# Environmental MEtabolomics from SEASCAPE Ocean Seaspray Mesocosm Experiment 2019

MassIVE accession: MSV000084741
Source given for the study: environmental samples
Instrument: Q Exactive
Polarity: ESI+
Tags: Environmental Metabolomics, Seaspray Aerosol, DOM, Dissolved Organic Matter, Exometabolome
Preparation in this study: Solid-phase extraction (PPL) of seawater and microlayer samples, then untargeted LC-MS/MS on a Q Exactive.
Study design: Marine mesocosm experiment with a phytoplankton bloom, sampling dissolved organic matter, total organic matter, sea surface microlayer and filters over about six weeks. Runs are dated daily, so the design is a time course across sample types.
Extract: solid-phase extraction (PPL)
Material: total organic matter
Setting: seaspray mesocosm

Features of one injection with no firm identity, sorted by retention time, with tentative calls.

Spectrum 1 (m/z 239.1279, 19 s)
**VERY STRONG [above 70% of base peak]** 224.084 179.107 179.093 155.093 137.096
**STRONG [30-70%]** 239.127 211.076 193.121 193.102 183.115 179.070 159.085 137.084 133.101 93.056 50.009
The ion is C13H19O4+. Another ion of the same compound would help confirm this.

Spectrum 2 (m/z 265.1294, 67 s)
**VERY STRONG [above 70% of base peak]** 167.093 [C7H11N4O+ (C5H6O2 lost)]
**STRONG [30-70%]** 122.071 [C6H8N3+]
**MEDIUM [10-30%]** 237.116 220.090 139.098 [C6H11N4+] 123.079 [C6H9N3+•]
**WEAK [below 10%]** 205.145 191.129 163.098 [C8H11N4+] 140.082 126.037 116.053 110.071 99.044 [C5H7O2+] 81.046
Likely formula C12H16N4O3 ([M+H]+, ion C12H17N4O3+).

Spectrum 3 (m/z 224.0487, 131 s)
**VERY STRONG [above 70% of base peak]** 224.048 [C9H10N3O2S+ (precursor)]
**MEDIUM [10-30%]** 180.059 [C8H10N3S+ (CO2 lost)]
**WEAK [below 10%]** 206.154 206.117 206.080 206.038 [C9H8N3OS+ (H2O lost)] 196.097 192.101 192.066 182.081 178.122 178.085 164.107 164.071 [C9H10NO2+ (N2S lost)] 163.033 [C8H7N2S+ (CH3NO2 lost)] 110.096 107.085
Best ion formula, uncertain: C9H10N3O2S+.

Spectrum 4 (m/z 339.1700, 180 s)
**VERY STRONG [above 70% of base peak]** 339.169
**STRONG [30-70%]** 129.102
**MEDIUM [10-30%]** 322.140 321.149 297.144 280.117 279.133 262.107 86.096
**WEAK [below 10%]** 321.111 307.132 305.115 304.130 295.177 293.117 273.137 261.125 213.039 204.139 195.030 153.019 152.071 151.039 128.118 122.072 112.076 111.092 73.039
By mass alone: 152.071 C8H10NO2+, 129.102 C6H13N2O+, 122.072 C6H8N3+, 112.076 C6H10NO+, 111.092 C6H11N2+, 86.096 C5H12N+, 73.039 C2H5N2O+. Commonly read as 86.096 (leucine or isoleucine immonium), though other structures fit. No formula scored well. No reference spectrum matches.

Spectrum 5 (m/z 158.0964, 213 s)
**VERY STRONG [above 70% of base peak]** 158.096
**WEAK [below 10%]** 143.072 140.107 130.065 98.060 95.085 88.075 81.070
The ion is C11H12N+.

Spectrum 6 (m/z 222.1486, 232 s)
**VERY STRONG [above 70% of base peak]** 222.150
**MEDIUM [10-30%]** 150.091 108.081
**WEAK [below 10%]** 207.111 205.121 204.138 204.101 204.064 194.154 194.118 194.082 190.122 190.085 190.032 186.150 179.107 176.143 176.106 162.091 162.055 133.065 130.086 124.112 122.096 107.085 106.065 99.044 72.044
Losses from the precursor: H2O to 204.138, CO to 194.154, C2H4 to 194.118, C2H6O to 176.106. Tentative formulas, best first: C13H20NO2+, score 0.88. Top candidate: [M+H]+ of C13H19NO2. If C13H20NO2+: peaks explained: 204.138 C13H18NO+, 194.154 C12H20NO+, 194.118 C11H16NO2+, 190.122 C12H16NO+, 179.107 C11H15O2+, 176.143 C12H18N+, 176.106 C11H14NO+, 162.091 C10H12NO+, 150.091 C9H12NO+, 133.065 C9H9O+, 130.086 C6H12NO2+, 124.112 C8H14N+, 122.096 C8H12N+, 108.081 C7H10N+, 107.085 C8H11+, 106.065 C7H8N+, 99.044 C5H7O2+, 72.044 C3H6NO+. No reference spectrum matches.

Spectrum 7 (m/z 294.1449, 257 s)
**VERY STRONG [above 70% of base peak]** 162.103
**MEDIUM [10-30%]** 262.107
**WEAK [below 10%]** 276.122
Losses from the precursor: C5H8O4 to 162.103. By mass alone: 162.103 C9H12N3+. Tentative formulas, best first: C14H20N3O4+, score 0.71. Top candidate: [M+H]+ of C14H19N3O4. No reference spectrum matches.

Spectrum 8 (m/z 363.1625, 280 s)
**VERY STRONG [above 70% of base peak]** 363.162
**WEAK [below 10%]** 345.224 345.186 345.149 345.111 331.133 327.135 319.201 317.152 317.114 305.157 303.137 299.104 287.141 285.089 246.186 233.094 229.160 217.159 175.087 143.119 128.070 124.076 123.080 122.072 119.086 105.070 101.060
Probably not a sample metabolite as such: calcium adduct ion, CaC14H31N2O4S+.

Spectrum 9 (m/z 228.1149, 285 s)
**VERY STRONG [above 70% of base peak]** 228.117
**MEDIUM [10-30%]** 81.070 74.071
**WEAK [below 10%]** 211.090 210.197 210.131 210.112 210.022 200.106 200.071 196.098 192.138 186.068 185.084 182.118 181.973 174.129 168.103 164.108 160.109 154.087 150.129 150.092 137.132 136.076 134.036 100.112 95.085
Losses from the precursor: HCl to 192.138. By mass alone: 137.132 C10H17+, 95.085 C7H11+, 81.070 C6H9+, 74.071 C2H8N3+. No formula scored well. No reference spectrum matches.

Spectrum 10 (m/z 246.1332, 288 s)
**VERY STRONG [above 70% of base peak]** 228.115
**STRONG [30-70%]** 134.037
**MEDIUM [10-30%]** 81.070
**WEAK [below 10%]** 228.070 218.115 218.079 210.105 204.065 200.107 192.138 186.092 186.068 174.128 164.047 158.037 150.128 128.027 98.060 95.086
By mass alone: 81.070 C6H9+. No formula scored well. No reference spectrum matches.

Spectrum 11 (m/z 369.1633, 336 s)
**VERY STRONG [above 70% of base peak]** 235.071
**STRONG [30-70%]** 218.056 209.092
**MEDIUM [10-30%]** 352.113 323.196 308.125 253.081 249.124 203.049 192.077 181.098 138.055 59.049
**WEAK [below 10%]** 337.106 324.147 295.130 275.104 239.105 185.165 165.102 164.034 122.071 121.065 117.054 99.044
By mass alone: 165.102 C9H13N2O+, 164.034 C8H6NO3+, 138.055 C7H8NO2+, 122.071 C6H8N3+, 121.065 C8H9O+, 117.054 C5H9O3+, 99.044 C5H7O2+, 59.049 C3H7O+. No formula scored well. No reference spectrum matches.

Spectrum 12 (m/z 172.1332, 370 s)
**VERY STRONG [above 70% of base peak]** 130.123 [C7H16NO+ (C2H2O lost)]
**STRONG [30-70%]** 172.133 [C9H18NO2+ (precursor)]
**MEDIUM [10-30%]** 144.044 90.055 [C3H8NO2+ (C6H10 lost)]
**WEAK [below 10%]** 144.081 128.049 126.128 [C8H16N+ (CH2O2 lost)] 126.037 116.050 112.112 [C7H14N+ (C2H4O2 lost)] 95.085 [C7H11+ (C2H7NO2 lost)] 88.076 [C4H10NO+ (C5H8O lost)] 83.085 [C6H11+ (C3H7NO2 lost)]
Likely formula C9H17NO2 ([M+H]+, ion C9H18NO2+).

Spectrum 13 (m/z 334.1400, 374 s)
**VERY STRONG [above 70% of base peak]** 298.119 [C16H16N3O3+ (2 H2O lost)] 273.124 [C15H17N2O3+ (CH3NO2 lost)]
**STRONG [30-70%]** 194.045 [C9H8NO4+] 123.092 [C7H11N2+]
**MEDIUM [10-30%]** 316.129 [C16H18N3O4+ (H2O lost)] 299.103 [C16H15N2O4+ (H2O + NH3 lost)] 272.140 [C15H18N3O2+ (CH2O3 lost)] 245.129 [C14H17N2O2+ (C2H3NO3 lost)] 244.084 [C13H12N2O3+•] 231.113 [C13H15N2O2+] 167.082 [C8H11N2O2+] 141.102 [C7H13N2O+] 140.094 139.087 [C7H11N2O+] 124.076 [C7H10NO+]
**WEAK [below 10%]** 289.120 288.161 288.117 283.096 271.108 [C15H15N2O3+ (CH5NO2 lost)] 270.126 256.099 255.114 245.092 [C13H13N2O3+ (C3H7NO2 lost)] 228.101 [C14H14NO2+] 212.056 [C9H10NO5+] 150.055 [C8H8NO2+] 96.081 [C6H10N+]
Best ion formula, uncertain: C16H20N3O5+.

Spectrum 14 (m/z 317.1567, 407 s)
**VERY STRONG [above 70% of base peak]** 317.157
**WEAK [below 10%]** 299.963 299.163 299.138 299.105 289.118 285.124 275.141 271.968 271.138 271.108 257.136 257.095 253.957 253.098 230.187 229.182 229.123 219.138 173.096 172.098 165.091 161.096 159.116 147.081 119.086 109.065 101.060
Losses from the precursor: C2H4O2 to 257.136. By mass alone: 165.091 C10H13O2+, 159.116 C12H15+, 119.086 C9H11+, 101.060 C5H9O2+. No formula scored well. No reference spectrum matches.

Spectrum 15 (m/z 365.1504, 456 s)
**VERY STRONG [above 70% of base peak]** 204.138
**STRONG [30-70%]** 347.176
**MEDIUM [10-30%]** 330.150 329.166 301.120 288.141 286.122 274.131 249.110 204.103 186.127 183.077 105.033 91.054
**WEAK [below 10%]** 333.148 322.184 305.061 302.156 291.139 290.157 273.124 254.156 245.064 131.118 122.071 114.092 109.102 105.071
By mass alone: 131.118 C6H15N2O+, 122.071 C6H8N3+, 91.054 C7H7+. Commonly read as 91.054 (benzyl or tropylium), though other structures fit. No formula scored well. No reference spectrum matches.

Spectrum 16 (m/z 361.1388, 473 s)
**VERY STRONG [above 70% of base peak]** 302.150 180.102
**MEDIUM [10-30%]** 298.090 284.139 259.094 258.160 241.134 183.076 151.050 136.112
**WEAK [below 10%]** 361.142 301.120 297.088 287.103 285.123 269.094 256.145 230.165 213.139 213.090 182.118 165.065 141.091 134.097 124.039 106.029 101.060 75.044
Reads as metal adduct ion.

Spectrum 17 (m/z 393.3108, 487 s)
**VERY STRONG [above 70% of base peak]** 189.123 [C8H17N2O3+]
**STRONG [30-70%]** 325.249 [C18H33N2O3+ (C5H8 lost)] 257.186 [C13H25N2O3+] 255.170 [C13H23N2O3+] 172.097 [C8H14NO3+]
**MEDIUM [10-30%]** 323.233 [C18H31N2O3+ (C5H10 lost)] 201.124 [C9H17N2O3+] 171.113 [C8H15N2O2+] 154.086 [C8H12NO2+] 69.070 [C5H9+]
**WEAK [below 10%]** 375.147 347.155 301.084 287.068 269.187 269.117 241.124 183.114 170.082 166.159 155.155 149.096 138.128 123.080 89.108 84.081 [C5H10N+] 72.081 [C4H10N+] 70.065 [C4H8N+]
Likely formula C23H40N2O3 ([M+H]+, ion C23H41N2O3+).

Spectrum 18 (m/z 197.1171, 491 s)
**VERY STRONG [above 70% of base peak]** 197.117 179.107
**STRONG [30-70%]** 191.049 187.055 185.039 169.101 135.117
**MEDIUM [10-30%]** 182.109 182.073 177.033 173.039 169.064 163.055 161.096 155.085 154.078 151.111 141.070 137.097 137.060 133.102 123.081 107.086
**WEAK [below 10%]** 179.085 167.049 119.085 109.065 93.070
[M+H]+ of C11H16O3; probably Loliolide, CC1(C)CC(O)CC2(C)OC(=O)C=C12 or a near isomer.

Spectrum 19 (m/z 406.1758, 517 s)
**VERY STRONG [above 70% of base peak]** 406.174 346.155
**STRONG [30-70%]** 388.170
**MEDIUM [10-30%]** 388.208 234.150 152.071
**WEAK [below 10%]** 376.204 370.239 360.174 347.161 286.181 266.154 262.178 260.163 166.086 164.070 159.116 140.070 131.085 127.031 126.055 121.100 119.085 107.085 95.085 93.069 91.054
Best ion formula, uncertain: C23H24N3O4+.
